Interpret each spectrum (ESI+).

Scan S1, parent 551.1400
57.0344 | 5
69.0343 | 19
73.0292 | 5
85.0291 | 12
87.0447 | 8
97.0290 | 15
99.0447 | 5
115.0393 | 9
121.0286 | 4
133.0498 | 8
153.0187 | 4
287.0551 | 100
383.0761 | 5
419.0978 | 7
Tentatively O=c1c(OC2OC(CO)C(O)C2OC2OCC(O)C(O)C2O)c(-c2ccc(O)cc2)oc2cc(O)cc(O)c12 or a related isomer (C25H26O14, [M+H]+). Estimated probability 0.53. Energy setting: 27.5.
Peak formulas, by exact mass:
  419.0978 = C20H19O10+ (C5H8O4 lost)
  383.0761 = C20H15O8+ (C5H12O6 lost)
  287.0551 = C15H11O6+
  133.0498 = C5H9O4+
  115.0393 = C5H7O3+
  99.0447 = C5H7O2+
  97.0290 = C5H5O2+
  87.0447 = C4H7O2+
  85.0291 = C4H5O2+
  73.0292 = C3H5O2+
  69.0343 = C4H5O+
  57.0344 = C3H5O+
Possible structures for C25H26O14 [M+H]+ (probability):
  O=c1c(OC2OC(CO)C(O)C2OC2OCC(O)C(O)C2O)c(-c2ccc(O)cc2)oc2cc(O)cc(O)c12: 0.15
  O=c1c(OC2OCC(O)C(O)C2OC2OCC(O)C(O)C2O)c(-c2ccc(O)cc2)oc2cc(O)cc(O)c12: 0.04
  something else: 0.81

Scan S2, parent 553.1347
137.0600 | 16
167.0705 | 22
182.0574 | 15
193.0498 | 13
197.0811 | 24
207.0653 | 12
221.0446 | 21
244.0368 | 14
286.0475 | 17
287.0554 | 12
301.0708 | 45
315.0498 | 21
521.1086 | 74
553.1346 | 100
Ion C28H25O12+, likely [M+H]+ of C28H24O12; structure open. Estimated probability 0.74. Energy setting: 27.5.
Peak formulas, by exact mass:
  553.1346 = C28H25O12+ (precursor)
  521.1086 = C27H21O11+ (CH4O lost)
  315.0498 = C16H11O7+
  301.0708 = C16H13O6+
  287.0554 = C15H11O6+
  286.0475 = C15H10O6+•
  244.0368 = C13H8O5+•
  221.0446 = C11H9O5+
  207.0653 = C11H11O4+
  197.0811 = C10H13O4+
  193.0498 = C10H9O4+
  182.0574 = C9H10O4+•
  167.0705 = C9H11O3+
  137.0600 = C8H9O2+
Possible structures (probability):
  COC(=O)CC(C1=C(O)C(=O)C(C(CC(=O)OC)c2ccc(C(=O)O)cc2)=C(O)C1=O)c1ccc(C(=O)O)cc1 as [M+H]+: 0.14
  Peniisocoumarin A, COC(=O)C1C(C(=O)OC)C(c2cc3cc(OC)cc(O)c3c(=O)o2)C1c1cc2cc(OC)cc(O)c2c(=O)o1 as [M+H]+: 0.10
  O=C(OCC1OC(Oc2cc3c(O)cc(O)cc3[o+]c2-c2ccc(O)c(O)c2)C(O)C(O)C1O)c1ccccc1 as [M]+: 0.06
  something else: 0.70

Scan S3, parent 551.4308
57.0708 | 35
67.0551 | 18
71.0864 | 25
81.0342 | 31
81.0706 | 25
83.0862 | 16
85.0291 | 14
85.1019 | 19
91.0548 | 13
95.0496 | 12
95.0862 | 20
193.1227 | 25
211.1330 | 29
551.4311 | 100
Tentative composition C33H59O6+. Energy setting: 27.5.
Peak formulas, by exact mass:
  551.4311 = C33H59O6+ (precursor)
  211.1330 = C12H19O3+
  193.1227 = C12H17O2+
  95.0862 = C7H11+
  95.0496 = C6H7O+
  91.0548 = C7H7+
  85.1019 = C6H13+
  85.0291 = C4H5O2+
  83.0862 = C6H11+
  81.0706 = C6H9+
  81.0342 = C5H5O+
  71.0864 = C5H11+
  67.0551 = C5H7+
  57.0708 = C4H9+
